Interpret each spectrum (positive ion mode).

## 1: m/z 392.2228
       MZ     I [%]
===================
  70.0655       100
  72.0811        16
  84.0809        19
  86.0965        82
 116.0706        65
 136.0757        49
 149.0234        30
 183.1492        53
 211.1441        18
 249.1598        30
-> Small ions: 116.0706 C5H10NO2+, 86.0965 C5H12N+, 84.0809 C5H10N+, 72.0811 C4H10N+, 70.0655 C4H8N+. Possible markers: 86.0965 (leucine or isoleucine immonium), 84.0809 (lysine or pipecolate immonium), 70.0655 (proline immonium). No formula scored well. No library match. It comes off at 1.9 min.

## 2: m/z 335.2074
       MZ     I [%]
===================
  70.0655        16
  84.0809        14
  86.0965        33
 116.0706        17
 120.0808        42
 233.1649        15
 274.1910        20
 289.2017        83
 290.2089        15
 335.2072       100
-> Tentative composition C17H27N4O3+. A better scan would help confirm this. Estimated probability 0.81. It comes off at 1.9 min.
Peaks: 70.0655 = C4H8N+ | 84.0809 = C5H10N+ | 86.0965 = C5H12N+ | 116.0706 = C5H10NO2+ | 120.0808 = C8H10N+ | 233.1649 = C14H21N2O+ | 274.1910 = C16H24N3O+ (CH3NO2 lost) | 289.2017 = C16H25N4O+ (CH2O2 lost) | 290.2089 = C16H26N4O+• | 335.2072 = precursor

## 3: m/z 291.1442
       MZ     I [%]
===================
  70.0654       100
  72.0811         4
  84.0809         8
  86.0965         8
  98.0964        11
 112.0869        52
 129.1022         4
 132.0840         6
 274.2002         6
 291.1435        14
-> Tentative composition C14H19N4O3+. This spectrum alone may not be enough to confirm it. Estimated probability 0.55. It comes off at 1.9 min.
Peaks: 70.0654 = C4H8N+ | 84.0809 = C5H10N+ | 86.0965 = C5H12N+ | 98.0964 = C6H12N+ | 112.0869 = C5H10N3+ | 291.1435 = precursor
Candidates for C14H18N4O3 [M+H]+, with the chance of each: 0.11 N=C(N)NCC(O)CC(=O)NC(=O)C=Cc1ccccc1 (in silico) | 0.89 other

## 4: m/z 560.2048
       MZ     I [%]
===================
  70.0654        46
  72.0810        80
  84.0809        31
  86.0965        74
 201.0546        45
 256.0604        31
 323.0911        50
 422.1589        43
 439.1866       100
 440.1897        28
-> Small ions: 86.0965 C5H12N+, 84.0809 C5H10N+, 72.0810 C4H10N+, 70.0654 C4H8N+. Possible markers: 86.0965 (leucine or isoleucine immonium), 84.0809 (lysine or pipecolate immonium), 70.0654 (proline immonium). No formula scored well. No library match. It comes off at 1.9 min.

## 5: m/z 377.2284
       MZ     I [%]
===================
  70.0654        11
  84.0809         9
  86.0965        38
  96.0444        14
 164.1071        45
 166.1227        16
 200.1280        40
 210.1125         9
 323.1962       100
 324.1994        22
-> C17H33N2O7+; most likely C17H32N2O7 as [M+H]+. No structure assigned. Class: Carboxylic acids and derivatives. Estimated probability 0.90. It comes off at 1.9 min.
Peaks: 70.0654 = C4H8N+ | 84.0809 = C5H10N+ | 86.0965 = C5H12N+ | 96.0444 = C5H6NO+ | 164.1071 = C10H14NO+ | 166.1227 = C10H16NO+ | 200.1280 = C10H18NO3+ | 323.1962 = C17H27N2O4+ (3 H2O lost)

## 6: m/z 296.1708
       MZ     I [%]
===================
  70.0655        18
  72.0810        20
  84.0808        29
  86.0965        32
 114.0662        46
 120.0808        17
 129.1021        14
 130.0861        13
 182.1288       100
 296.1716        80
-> Small ions: 86.0965 C5H12N+, 84.0808 C5H10N+, 72.0810 C4H10N+, 70.0655 C4H8N+. Possible markers: 86.0965 (leucine or isoleucine immonium), 84.0808 (lysine or pipecolate immonium), 70.0655 (proline immonium). No formula scored well. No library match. It comes off at 1.9 min.

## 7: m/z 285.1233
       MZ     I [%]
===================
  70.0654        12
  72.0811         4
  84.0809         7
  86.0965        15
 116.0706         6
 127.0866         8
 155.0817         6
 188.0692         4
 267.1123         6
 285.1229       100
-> Ion formula C16H17N2O3+; adduct and structure open. A better scan would help confirm this. Estimated probability 0.95. It comes off at 1.9 min.
Peaks: 70.0654 = C4H8N+ | 72.0811 = C4H10N+ | 84.0809 = C5H10N+ | 116.0706 = C5H10NO2+ | 127.0866 = C6H11N2O+ | 155.0817 = C7H11N2O2+ | 267.1123 = C16H15N2O2+ (H2O lost) | 285.1229 = precursor

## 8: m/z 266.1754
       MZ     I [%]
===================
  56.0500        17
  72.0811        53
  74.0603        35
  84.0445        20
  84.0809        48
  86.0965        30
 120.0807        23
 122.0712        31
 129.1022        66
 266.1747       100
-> C15H24NO3+; most likely C15H23NO3 as [M+H]+. No structure assigned. Estimated probability 0.89. It comes off at 1.9 min.
Peaks: 56.0500 = C3H6N+ | 72.0811 = C4H10N+ | 74.0603 = C3H8NO+ | 84.0445 = C4H6NO+ | 84.0809 = C5H10N+ | 86.0965 = C5H12N+ | 120.0807 = C8H10N+ | 266.1747 = precursor
Candidates for C15H23NO3 [M+H]+, with the chance of each: 0.46 oxprenolol, C=CCOc1ccccc1OCC(O)CNC(C)C | 0.04 C7:0 Dopamine, CCCCCCC(=O)NCCc1ccc(O)c(O)c1 (in silico) | 0.50 other

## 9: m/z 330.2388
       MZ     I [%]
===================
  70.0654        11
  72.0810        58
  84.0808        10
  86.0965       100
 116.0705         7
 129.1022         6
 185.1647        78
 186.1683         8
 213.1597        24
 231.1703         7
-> C16H32N3O4+; most likely C16H31N3O4 as [M+H]+. No structure assigned. Estimated probability 0.99. It comes off at 1.9 min.
Peaks: 70.0654 = C4H8N+ | 72.0810 = C4H10N+ | 84.0808 = C5H10N+ | 86.0965 = C5H12N+ | 116.0705 = C5H10NO2+ | 129.1022 = C6H13N2O+ | 185.1647 = C10H21N2O+ | 213.1597 = C11H21N2O2+ | 231.1703 = C11H23N2O3+ (C5H9NO lost)
Candidates for C16H31N3O4 [M+H]+, with the chance of each: 0.11 Leu-Val-Val, CC(C)CC(N)C(=O)NC(C(=O)NC(C(=O)O)C(C)C)C(C)C | 0.05 Ile-Val-Val, CCC(C)C(N)C(=O)NC(C(=O)NC(C(=O)O)C(C)C)C(C)C | 0.05 Val-Ile-Val, CCC(C)C(NC(=O)C(N)C(C)C)C(=O)NC(C(=O)O)C(C)C | 0.03 Val-Leu-Val, CC(C)CC(NC(=O)C(N)C(C)C)C(=O)NC(C(=O)O)C(C)C | 0.76 other

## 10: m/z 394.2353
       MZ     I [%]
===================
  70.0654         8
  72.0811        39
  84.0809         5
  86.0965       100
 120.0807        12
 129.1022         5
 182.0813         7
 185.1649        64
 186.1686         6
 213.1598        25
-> C20H32N3O5+; most likely C20H31N3O5 as [M+H]+. No structure assigned. Class: Polypeptides. Estimated probability 0.99. It comes off at 1.9 min.
Peaks: 70.0654 = C4H8N+ | 72.0811 = C4H10N+ | 84.0809 = C5H10N+ | 86.0965 = C5H12N+ | 120.0807 = C8H10N+ | 129.1022 = C6H13N2O+ | 182.0813 = C9H12NO3+ | 185.1649 = C10H21N2O+ | 213.1598 = C11H21N2O2+
Candidates for C20H31N3O5 [M+H]+, with the chance of each: 0.06 Ile-Val-Tyr, CCC(C)C(N)C(=O)NC(C(=O)NC(Cc1ccc(O)cc1)C(=O)O)C(C)C | 0.05 Val-Ile-Tyr, CCC(C)C(NC(=O)C(N)C(C)C)C(=O)NC(Cc1ccc(O)cc1)C(=O)O | 0.89 other

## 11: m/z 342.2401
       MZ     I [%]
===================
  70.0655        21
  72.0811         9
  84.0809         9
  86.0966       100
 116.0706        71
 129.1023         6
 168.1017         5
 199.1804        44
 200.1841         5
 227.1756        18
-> Tentatively Ile-Ile-Pro, CCC(C)C(N)C(=O)NC(C(=O)N1CCCC1C(=O)O)C(C)CC or a related isomer (C17H31N3O4, [M+H]+). Class: Carboxylic acids and derivatives. Estimated probability 0.52. It comes off at 1.9 min.
Peaks: 70.0655 = C4H8N+ | 72.0811 = C4H10N+ | 84.0809 = C5H10N+ | 86.0966 = C5H12N+ | 116.0706 = C5H10NO2+ | 129.1023 = C6H13N2O+ | 168.1017 = C9H14NO2+ | 199.1804 = C11H23N2O+ | 227.1756 = C12H23N2O2+
Candidates for C17H31N3O4 [M+H]+, with the chance of each: 0.25 Ile-Ile-Pro, CCC(C)C(N)C(=O)NC(C(=O)N1CCCC1C(=O)O)C(C)CC | 0.08 Ile-Leu-Pro, CCC(C)C(N)C(=O)NC(CC(C)C)C(=O)N1CCCC1C(=O)O | 0.05 Leu-Ile-Pro, CCC(C)C(NC(=O)C(N)CC(C)C)C(=O)N1CCCC1C(=O)O | 0.05 Leu-Leu-Pro, CC(C)CC(N)C(=O)NC(CC(C)C)C(=O)N1CCCC1C(=O)O | 0.57 other

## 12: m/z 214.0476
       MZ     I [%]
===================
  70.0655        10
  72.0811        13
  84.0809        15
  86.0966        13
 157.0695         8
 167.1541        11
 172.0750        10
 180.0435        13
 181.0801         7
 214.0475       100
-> Tentative composition C10H9NNaO3+. A better scan would help confirm this. It comes off at 1.9 min.

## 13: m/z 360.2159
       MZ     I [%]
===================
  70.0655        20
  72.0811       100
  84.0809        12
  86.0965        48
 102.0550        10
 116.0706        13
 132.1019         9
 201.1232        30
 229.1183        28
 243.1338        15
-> Small ions: 116.0706 C5H10NO2+, 102.0550 C4H8NO2+, 86.0965 C5H12N+, 84.0809 C5H10N+, 72.0811 C4H10N+, 70.0655 C4H8N+. Possible markers: 86.0965 (leucine or isoleucine immonium), 70.0655 (proline immonium). No formula scored well. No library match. It comes off at 1.9 min.

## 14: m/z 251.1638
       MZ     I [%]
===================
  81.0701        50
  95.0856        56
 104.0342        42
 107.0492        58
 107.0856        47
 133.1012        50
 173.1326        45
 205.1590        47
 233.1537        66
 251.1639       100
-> Mass differences fit H2O to 233.1537, CH2O2 to 205.1590. Small ions: 173.1326 C13H17+, 133.1012 C10H13+, 107.0856 C8H11+, 95.0856 C7H11+, 81.0701 C6H9+. No formula scored well. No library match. It comes off at 1.9 min.

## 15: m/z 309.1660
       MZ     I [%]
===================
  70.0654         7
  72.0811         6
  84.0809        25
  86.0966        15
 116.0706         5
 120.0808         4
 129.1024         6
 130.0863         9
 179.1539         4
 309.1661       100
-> Mass differences fit C6H12O6 to 129.1024. Candidate ion formulas, none certain: C12H25N2O7+, score 0.57. The first would be C12H24N2O7 as [M+H]+. Under C12H25N2O7+: assigned ions: 179.1539 C11H19N2+, 130.0863 C6H12NO2+, 129.1024 C6H13N2O+, 120.0808 C8H10N+, 116.0706 C5H10NO2+, 86.0966 C5H12N+, 84.0809 C5H10N+, 72.0811 C4H10N+, 70.0654 C4H8N+. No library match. It comes off at 1.9 min.

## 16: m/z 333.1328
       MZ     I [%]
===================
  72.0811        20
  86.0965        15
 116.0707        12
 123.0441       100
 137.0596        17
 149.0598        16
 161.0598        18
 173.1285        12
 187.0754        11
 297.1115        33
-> Mass differences fit 2 H2O to 297.1115, C6H10O4 to 187.0754. Small ions: 116.0707 C5H10NO2+, 86.0965 C5H12N+, 72.0811 C4H10N+. Candidate ion formulas, none certain: C10H27N2O6P2+, score 0.17. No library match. It comes off at 2.0 min.

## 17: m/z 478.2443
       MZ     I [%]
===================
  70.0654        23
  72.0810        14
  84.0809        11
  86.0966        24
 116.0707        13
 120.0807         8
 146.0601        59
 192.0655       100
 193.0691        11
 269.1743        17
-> Tentative composition C25H36NO8+. Estimated probability 0.61. It comes off at 2.0 min.
Peaks: 70.0654 = C4H8N+ | 72.0810 = C4H10N+ | 84.0809 = C5H10N+ | 86.0966 = C5H12N+ | 116.0707 = C5H10NO2+ | 120.0807 = C8H10N+ | 146.0601 = C9H8NO+ | 192.0655 = C10H10NO3+ | 269.1743 = C15H25O4+

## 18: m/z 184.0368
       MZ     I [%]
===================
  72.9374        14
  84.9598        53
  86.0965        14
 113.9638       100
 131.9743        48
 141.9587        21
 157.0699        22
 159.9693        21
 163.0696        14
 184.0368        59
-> Likely inorganic or metal-containing ion. A better scan would help confirm this. Estimated probability 0.78. It comes off at 2.0 min.

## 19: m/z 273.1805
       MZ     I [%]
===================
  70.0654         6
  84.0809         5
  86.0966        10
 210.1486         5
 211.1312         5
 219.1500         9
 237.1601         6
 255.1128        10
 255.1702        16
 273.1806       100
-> Tentative composition C13H25N2O4+. A better scan would help confirm this. Estimated probability 0.76. It comes off at 2.0 min.
Peaks: 70.0654 = C4H8N+ | 84.0809 = C5H10N+ | 86.0966 = C5H12N+ | 210.1486 = C12H20NO2+ (CH5NO2 lost) | 219.1500 = C13H19N2O+ (3 H2O lost) | 237.1601 = C13H21N2O2+ (2 H2O lost) | 255.1702 = C13H23N2O3+ (H2O lost) | 273.1806 = precursor

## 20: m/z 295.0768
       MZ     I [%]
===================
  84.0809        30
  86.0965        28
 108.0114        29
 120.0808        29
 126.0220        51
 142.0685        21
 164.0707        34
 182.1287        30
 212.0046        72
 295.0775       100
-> C10H19N2O4S2+; most likely C10H18N2O4S2 as [M+H]+. No structure assigned. A better scan would help confirm this. Estimated probability 0.72. It comes off at 2.0 min.
Peaks: 84.0809 = C5H10N+ | 86.0965 = C5H12N+ | 108.0114 = C2H6NO2S+ | 120.0808 = C8H10N+ | 126.0220 = C2H8NO3S+ | 142.0685 = C7H12NS+ | 164.0707 = C9H10NO2+ | 212.0046 = C5H10NO4S2+ (C5H9N lost) | 295.0775 = precursor
Candidates for C10H18N2O4S2 [M+H]+, with the chance of each: 0.34 CCC(C)C1=NC(C(=O)NCCS(=O)(=O)O)CS1 | 0.66 other

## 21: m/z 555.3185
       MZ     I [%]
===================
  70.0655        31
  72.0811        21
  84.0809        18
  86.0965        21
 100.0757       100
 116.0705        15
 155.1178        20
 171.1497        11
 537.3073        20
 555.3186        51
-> C30H43N4O6+; most likely C30H42N4O6 as [M+H]+. No structure assigned. A better scan would help confirm this. Estimated probability 0.87. It comes off at 2.0 min.
Peaks: 70.0655 = C4H8N+ | 72.0811 = C4H10N+ | 84.0809 = C5H10N+ | 86.0965 = C5H12N+ | 100.0757 = C5H10NO+ | 116.0705 = C5H10NO2+ | 155.1178 = C8H15N2O+ | 171.1497 = C9H19N2O+ | 537.3073 = C30H41N4O5+ (H2O lost) | 555.3186 = precursor

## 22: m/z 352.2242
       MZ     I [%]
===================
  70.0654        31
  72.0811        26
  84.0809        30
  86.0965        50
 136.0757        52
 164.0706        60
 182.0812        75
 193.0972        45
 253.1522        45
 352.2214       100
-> Small ions: 86.0965 C5H12N+, 84.0809 C5H10N+, 72.0811 C4H10N+, 70.0654 C4H8N+. Possible markers: 86.0965 (leucine or isoleucine immonium), 84.0809 (lysine or pipecolate immonium), 70.0654 (proline immonium). No formula scored well. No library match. It comes off at 2.0 min.

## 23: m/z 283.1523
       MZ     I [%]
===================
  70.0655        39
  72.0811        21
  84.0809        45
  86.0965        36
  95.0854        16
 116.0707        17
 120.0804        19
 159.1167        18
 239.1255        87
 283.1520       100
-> Small ions: 159.1167 C12H15+, 120.0804 C8H10N+, 116.0707 C5H10NO2+, 95.0854 C7H11+, 86.0965 C5H12N+, 84.0809 C5H10N+, 72.0811 C4H10N+, 70.0655 C4H8N+. Possible markers: 120.0804 (phenylalanine immonium), 86.0965 (leucine or isoleucine immonium), 84.0809 (lysine or pipecolate immonium). No formula scored well. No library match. It comes off at 2.0 min.

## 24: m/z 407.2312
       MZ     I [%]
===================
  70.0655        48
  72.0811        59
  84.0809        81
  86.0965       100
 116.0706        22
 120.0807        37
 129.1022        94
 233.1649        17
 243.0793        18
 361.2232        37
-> Small ions: 120.0807 C8H10N+, 116.0706 C5H10NO2+, 86.0965 C5H12N+, 84.0809 C5H10N+, 72.0811 C4H10N+, 70.0655 C4H8N+. Possible markers: 120.0807 (phenylalanine immonium), 86.0965 (leucine or isoleucine immonium), 84.0809 (lysine or pipecolate immonium). Candidate ion formulas, none certain: C17H35N4O5S+, score 0.10. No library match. It comes off at 2.0 min.

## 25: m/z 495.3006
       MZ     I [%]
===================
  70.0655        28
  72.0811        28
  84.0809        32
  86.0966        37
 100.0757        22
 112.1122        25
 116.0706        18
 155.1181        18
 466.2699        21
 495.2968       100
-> Candidate ion formulas, none certain: C33H39N2O2+, score 0.58. The first would be C33H38N2O2 as [M+H]+. Under C33H39N2O2+: fragments: 155.1181 C8H15N2O+, 116.0706 C5H10NO2+, 112.1122 C7H14N+, 100.0757 C5H10NO+, 86.0966 C5H12N+, 84.0809 C5H10N+, 72.0811 C4H10N+, 70.0655 C4H8N+. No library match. It comes off at 2.0 min.

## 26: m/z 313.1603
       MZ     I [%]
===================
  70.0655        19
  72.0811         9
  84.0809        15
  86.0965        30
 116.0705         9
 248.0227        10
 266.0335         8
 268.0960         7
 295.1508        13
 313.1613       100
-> Mass differences fit H2O to 295.1508. Small ions: 116.0705 C5H10NO2+, 86.0965 C5H12N+, 84.0809 C5H10N+, 72.0811 C4H10N+, 70.0655 C4H8N+. Possible markers: 86.0965 (leucine or isoleucine immonium), 84.0809 (lysine or pipecolate immonium), 70.0655 (proline immonium). Candidate ion formulas, none certain: C11H25N2O8+, score 0.28. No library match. It comes off at 2.0 min.

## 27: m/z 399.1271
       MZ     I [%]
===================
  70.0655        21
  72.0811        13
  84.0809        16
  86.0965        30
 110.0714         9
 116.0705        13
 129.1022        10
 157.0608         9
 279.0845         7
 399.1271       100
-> [M+Na]+ of C17H20N4O6; best candidate, uncertain: Riboflavin, Cc1cc2nc3c(=O)[nH]c(=O)nc-3n(CC(O)C(O)C(O)CO)c2cc1C. Estimated probability 0.69. It comes off at 2.0 min.
Peaks: 70.0655 = C4H8N+ | 72.0811 = C4H10N+ | 84.0809 = C5H10N+ | 86.0965 = C5H12N+ | 110.0714 = C5H8N3+ | 116.0705 = C5H10NO2+ | 129.1022 = C6H13N2O+ | 157.0608 = C6H9N2O3+ | 399.1271 = precursor
Candidates for C17H20N4O6 [M+Na]+, with the chance of each: 0.69 Riboflavin, Cc1cc2nc3c(=O)[nH]c(=O)nc-3n(CC(O)C(O)C(O)CO)c2cc1C | 0.31 other

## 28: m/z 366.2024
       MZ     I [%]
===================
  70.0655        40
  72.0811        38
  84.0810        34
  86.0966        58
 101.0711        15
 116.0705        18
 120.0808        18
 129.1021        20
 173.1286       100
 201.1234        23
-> Tentatively Ser-Ile-Phe, CCC(C)C(NC(=O)C(N)CO)C(=O)NC(Cc1ccccc1)C(=O)O or a related isomer (C18H27N3O5, [M+H]+). Class: Polypeptides. Estimated probability 0.51. It comes off at 2.0 min.
Peaks: 70.0655 = C4H8N+ | 72.0811 = C4H10N+ | 84.0810 = C5H10N+ | 86.0966 = C5H12N+ | 101.0711 = C4H9N2O+ | 116.0705 = C5H10NO2+ | 120.0808 = C8H10N+ | 129.1021 = C6H13N2O+ | 173.1286 = C8H17N2O2+ | 201.1234 = C9H17N2O3+

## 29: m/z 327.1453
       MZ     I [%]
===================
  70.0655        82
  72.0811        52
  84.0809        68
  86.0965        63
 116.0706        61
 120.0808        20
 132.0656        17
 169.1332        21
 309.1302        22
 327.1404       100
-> Small ions: 132.0656 C5H10NO3+, 120.0808 C8H10N+, 116.0706 C5H10NO2+, 86.0965 C5H12N+, 84.0809 C5H10N+, 72.0811 C4H10N+, 70.0655 C4H8N+. Possible markers: 120.0808 (phenylalanine immonium), 86.0965 (leucine or isoleucine immonium), 84.0809 (lysine or pipecolate immonium). Candidate ion formulas, none certain: C17H19N4O3+, score 0.30. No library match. It comes off at 2.0 min.

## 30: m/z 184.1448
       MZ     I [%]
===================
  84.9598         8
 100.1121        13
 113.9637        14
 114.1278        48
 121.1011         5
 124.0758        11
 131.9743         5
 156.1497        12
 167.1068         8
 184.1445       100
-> Tentative composition C9H18N3O+. Estimated probability 0.53. It comes off at 2.0 min.
Peaks: 100.1121 = C6H14N+ (C3H4N2O lost) | 114.1278 = C7H16N+ (C2H2N2O lost) | 124.0758 = C7H10NO+ (C2H8N2 lost) | 156.1497 = C8H18N3+ (CO lost) | 184.1445 = precursor
Candidates for C9H17N3O [M+H]+, with the chance of each: 0.12 CCCCCC1C(=O)N=C(N)N1C (in silico) | 0.88 other

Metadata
Organism or sample type: Mus musculus
Mass spectrometer: Q Exactive
Study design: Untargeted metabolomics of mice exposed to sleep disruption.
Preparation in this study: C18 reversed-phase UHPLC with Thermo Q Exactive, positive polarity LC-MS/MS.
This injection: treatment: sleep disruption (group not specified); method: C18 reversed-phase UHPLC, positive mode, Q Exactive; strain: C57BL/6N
Title: ONR MouseStudy
